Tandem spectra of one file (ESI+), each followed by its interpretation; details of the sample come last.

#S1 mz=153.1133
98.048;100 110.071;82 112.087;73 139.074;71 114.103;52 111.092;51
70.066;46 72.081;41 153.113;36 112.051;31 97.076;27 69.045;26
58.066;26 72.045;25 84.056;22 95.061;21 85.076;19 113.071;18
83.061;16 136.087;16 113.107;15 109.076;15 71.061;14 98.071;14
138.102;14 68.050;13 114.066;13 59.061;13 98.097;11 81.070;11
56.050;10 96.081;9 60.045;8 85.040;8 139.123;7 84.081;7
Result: Low-mass fragments fit 136.087 C7H10N3+, 112.087 C5H10N3+, 111.092 C6H11N2+, 110.071 C5H8N3+, 109.076 C6H9N2+, 98.097 C6H12N+, 98.071 C4H8N3+, 97.076 C5H9N2+, 96.081 C6H10N+, 95.061 C5H7N2+, 85.076 C4H9N2+, 84.081 C5H10N+, 84.056 C3H6N3+, 83.061 C4H7N2+, 81.070 C6H9+, 72.081 C4H10N+, 71.061 C3H7N2+, 70.066 C4H8N+, 69.045 C3H5N2+, 68.050 C4H6N+, 59.061 C2H7N2+, 58.066 C3H8N+, 56.050 C3H6N+. Formula: undetermined. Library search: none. tR 18.7 min.

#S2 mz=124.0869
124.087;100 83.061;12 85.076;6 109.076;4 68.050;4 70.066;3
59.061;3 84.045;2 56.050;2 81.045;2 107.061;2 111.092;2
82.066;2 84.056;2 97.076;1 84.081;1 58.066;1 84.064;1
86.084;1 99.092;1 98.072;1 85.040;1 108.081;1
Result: Low-mass fragments fit 109.076 C6H9N2+, 107.061 C6H7N2+, 98.072 C4H8N3+, 97.076 C5H9N2+, 84.056 C3H6N3+, 83.061 C4H7N2+, 82.066 C5H8N+, 81.045 C4H5N2+, 70.066 C4H8N+, 68.050 C4H6N+, 59.061 C2H7N2+, 58.066 C3H8N+, 56.050 C3H6N+. Formula: undetermined. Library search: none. tR 18.7 min.

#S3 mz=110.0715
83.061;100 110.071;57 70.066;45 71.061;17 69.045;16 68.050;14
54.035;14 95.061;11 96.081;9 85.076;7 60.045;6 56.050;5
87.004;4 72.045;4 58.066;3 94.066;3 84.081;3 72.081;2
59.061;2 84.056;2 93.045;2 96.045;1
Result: Low-mass fragments fit 95.061 C5H7N2+, 83.061 C4H7N2+, 69.045 C3H5N2+, 68.050 C4H6N+, 54.035 C3H4N+. Formula: undetermined. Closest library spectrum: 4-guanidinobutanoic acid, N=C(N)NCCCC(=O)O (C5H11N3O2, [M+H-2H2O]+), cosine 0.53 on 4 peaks; too weak to name it. tR 18.7 min.

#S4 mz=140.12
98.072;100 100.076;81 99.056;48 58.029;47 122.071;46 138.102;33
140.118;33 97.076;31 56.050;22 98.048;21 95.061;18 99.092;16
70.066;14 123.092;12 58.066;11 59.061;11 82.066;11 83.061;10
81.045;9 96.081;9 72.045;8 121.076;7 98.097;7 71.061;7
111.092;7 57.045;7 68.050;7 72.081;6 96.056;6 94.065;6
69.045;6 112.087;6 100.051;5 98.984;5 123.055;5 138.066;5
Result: Low-mass fragments fit 123.092 C7H11N2+, 112.087 C5H10N3+, 111.092 C6H11N2+, 99.092 C5H11N2+, 98.097 C6H12N+, 98.072 C4H8N3+, 97.076 C5H9N2+, 96.081 C6H10N+, 96.056 C4H6N3+, 95.061 C5H7N2+, 94.065 C6H8N+, 83.061 C4H7N2+, 82.066 C5H8N+, 81.045 C4H5N2+, 72.081 C4H10N+, 71.061 C3H7N2+, 70.066 C4H8N+, 69.045 C3H5N2+, 68.050 C4H6N+, 59.061 C2H7N2+, 58.066 C3H8N+, 57.045 C2H5N2+, 56.050 C3H6N+. Formula: undetermined. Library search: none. tR 18.7 min.

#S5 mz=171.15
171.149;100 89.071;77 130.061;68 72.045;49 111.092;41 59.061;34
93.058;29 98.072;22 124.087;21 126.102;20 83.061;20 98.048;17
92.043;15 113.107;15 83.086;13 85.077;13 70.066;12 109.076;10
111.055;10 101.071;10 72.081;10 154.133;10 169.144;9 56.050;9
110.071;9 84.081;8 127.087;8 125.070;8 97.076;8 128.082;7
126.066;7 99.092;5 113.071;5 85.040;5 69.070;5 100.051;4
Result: Low-mass fragments fit 127.087 C6H11N2O+, 113.107 C6H13N2+, 113.071 C5H9N2O+, 111.092 C6H11N2+, 101.071 C4H9N2O+, 99.092 C5H11N2+, 98.072 C4H8N3+, 97.076 C5H9N2+, 89.071 C3H9N2O+, 85.077 C4H9N2+, 85.040 C3H5N2O+, 84.081 C5H10N+, 83.086 C6H11+, 83.061 C4H7N2+, 72.081 C4H10N+, 72.045 C3H6NO+, 70.066 C4H8N+, 69.070 C5H9+, 59.061 C2H7N2+, 56.050 C3H6N+. Formula: undetermined. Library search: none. tR 18.8 min.

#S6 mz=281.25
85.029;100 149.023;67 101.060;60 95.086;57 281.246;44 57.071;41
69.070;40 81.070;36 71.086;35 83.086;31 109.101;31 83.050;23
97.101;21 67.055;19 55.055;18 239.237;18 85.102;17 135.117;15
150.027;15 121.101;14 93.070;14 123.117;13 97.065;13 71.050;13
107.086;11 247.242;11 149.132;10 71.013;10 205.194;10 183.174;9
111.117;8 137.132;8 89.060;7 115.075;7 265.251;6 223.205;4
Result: Low-mass fragments fit 81.070 C6H9+, 71.086 C5H11+, 71.050 C4H7O+, 71.013 C3H3O2+, 69.070 C5H9+, 67.055 C5H7+, 57.071 C4H9+, 55.055 C4H7+. Formula: undetermined. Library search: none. tR 18.8 min.

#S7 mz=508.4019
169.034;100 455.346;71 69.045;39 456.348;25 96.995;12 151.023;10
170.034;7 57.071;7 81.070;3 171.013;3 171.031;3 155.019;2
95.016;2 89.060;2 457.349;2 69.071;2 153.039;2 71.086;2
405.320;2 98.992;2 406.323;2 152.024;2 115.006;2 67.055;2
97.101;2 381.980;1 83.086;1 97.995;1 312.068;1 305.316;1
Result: Low-mass fragments fit 69.045 C3H5N2+, 57.071 C4H9+. Formula: undetermined. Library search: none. tR 18.8 min.

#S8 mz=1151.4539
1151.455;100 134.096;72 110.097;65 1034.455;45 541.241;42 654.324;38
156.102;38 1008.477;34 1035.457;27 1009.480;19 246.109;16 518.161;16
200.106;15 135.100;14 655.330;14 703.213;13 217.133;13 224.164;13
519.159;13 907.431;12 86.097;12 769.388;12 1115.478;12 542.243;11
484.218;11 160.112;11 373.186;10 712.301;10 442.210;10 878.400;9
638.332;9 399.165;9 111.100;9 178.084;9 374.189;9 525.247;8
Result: Low-mass fragments fit 134.096 C9H12N+, 110.097 C7H12N+, 86.097 C5H12N+. Formula: undetermined. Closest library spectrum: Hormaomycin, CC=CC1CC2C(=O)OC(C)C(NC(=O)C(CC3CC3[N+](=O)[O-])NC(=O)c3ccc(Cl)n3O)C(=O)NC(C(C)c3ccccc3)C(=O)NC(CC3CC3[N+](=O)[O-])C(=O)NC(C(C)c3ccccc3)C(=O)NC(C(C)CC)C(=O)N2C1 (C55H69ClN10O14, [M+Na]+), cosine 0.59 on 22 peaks; too weak to name it. tR 18.8 min.

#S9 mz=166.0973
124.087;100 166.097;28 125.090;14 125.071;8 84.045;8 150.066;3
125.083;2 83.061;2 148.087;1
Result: Low-mass fragments fit 125.071 C6H9N2O+, 124.087 C6H10N3+, 84.045 C4H6NO+. Formula: undetermined. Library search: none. tR 18.8 min.

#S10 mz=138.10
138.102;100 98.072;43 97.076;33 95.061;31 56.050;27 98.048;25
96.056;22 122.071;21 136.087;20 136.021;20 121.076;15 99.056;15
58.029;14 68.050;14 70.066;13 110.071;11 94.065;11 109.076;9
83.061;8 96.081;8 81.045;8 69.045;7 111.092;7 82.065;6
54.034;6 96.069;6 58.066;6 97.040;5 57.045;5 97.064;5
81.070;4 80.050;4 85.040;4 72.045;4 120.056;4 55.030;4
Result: Low-mass fragments fit 70.066 C4H8N+, 58.066 C3H8N+, 57.045 C2H5N2+, 56.050 C3H6N+. Formula: undetermined. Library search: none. tR 18.8 min.

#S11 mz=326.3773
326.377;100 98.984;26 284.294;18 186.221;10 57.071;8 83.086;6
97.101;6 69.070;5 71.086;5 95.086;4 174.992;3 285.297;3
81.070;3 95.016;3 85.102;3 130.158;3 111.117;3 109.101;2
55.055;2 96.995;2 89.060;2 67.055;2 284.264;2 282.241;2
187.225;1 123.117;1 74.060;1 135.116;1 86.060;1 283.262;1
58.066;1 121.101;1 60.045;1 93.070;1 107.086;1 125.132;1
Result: Low-mass fragments fit 111.117 C8H15+, 109.101 C8H13+, 97.101 C7H13+, 95.086 C7H11+, 89.060 C4H9O2+, 85.102 C6H13+, 83.086 C6H11+, 81.070 C6H9+, 71.086 C5H11+, 69.070 C5H9+, 67.055 C5H7+, 57.071 C4H9+, 55.055 C4H7+. Formula: undetermined. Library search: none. tR 18.8 min.

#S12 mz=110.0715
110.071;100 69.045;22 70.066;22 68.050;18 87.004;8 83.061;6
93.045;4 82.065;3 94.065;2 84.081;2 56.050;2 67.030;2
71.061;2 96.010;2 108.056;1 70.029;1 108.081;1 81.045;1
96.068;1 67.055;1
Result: Low-mass fragments fit 108.056 C5H6N3+, 93.045 C5H5N2+, 83.061 C4H7N2+, 82.065 C5H8N+, 69.045 C3H5N2+, 68.050 C4H6N+, 67.030 C3H3N2+, 56.050 C3H6N+. Formula: undetermined. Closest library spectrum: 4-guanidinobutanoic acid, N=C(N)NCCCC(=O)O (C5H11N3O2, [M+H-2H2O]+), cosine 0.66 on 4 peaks; too weak to name it. tR 18.8 min.

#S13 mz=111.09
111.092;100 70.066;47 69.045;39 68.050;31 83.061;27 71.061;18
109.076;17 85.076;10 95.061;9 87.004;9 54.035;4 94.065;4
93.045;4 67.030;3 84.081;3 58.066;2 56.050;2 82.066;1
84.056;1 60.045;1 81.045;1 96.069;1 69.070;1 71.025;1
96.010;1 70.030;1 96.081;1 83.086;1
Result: Low-mass fragments fit 109.076 C6H9N2+, 95.061 C5H7N2+. Formula: undetermined. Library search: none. tR 18.8 min.

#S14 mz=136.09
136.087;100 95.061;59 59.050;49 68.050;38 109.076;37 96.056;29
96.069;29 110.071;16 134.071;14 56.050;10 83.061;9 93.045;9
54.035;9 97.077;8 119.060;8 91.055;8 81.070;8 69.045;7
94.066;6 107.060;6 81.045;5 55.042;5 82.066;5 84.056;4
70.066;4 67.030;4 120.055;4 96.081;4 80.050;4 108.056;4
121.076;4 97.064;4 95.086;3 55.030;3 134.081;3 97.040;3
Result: Low-mass fragments fit 95.086 C7H11+, 91.055 C7H7+, 81.070 C6H9+. Formula: undetermined. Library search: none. tR 18.8 min.

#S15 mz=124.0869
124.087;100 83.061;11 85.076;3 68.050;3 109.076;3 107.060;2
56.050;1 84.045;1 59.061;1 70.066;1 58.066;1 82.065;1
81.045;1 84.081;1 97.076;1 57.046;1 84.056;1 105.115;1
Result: Low-mass fragments fit 109.076 C6H9N2+, 107.060 C6H7N2+, 97.076 C5H9N2+, 85.076 C4H9N2+, 83.061 C4H7N2+, 82.065 C5H8N+, 81.045 C4H5N2+, 70.066 C4H8N+, 68.050 C4H6N+, 59.061 C2H7N2+, 58.066 C3H8N+, 56.050 C3H6N+. Formula: undetermined. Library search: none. tR 18.8 min.

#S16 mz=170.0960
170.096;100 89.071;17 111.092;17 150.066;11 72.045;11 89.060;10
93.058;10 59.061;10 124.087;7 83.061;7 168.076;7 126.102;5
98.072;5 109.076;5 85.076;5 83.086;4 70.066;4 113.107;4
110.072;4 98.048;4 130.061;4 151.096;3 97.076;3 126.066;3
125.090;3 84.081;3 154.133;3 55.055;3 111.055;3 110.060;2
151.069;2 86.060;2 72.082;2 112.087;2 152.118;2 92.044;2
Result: Low-mass fragments fit 70.066 C4H8N+, 55.055 C4H7+. Formula: undetermined. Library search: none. tR 18.8 min.

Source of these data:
Sample origin: Streptomyces griseoflavus
MS platform: Q Exactive
Preparation in this study: LC-purified hormaomycin analysed on a Q Exactive mass spectrometer.
Study design: LC-MS analysis of a liquid chromatography purified hormaomycin sample from Streptomyces griseoflavus W384. The single run serves as a reference for the natural product hormaomycin.
Sample metadata: run type: standard; strain: W384; material: hormaomycin (LC purified); method: Q Exactive
Study: hormaomycin (Streptomyces griseoflavus W384)
MassIVE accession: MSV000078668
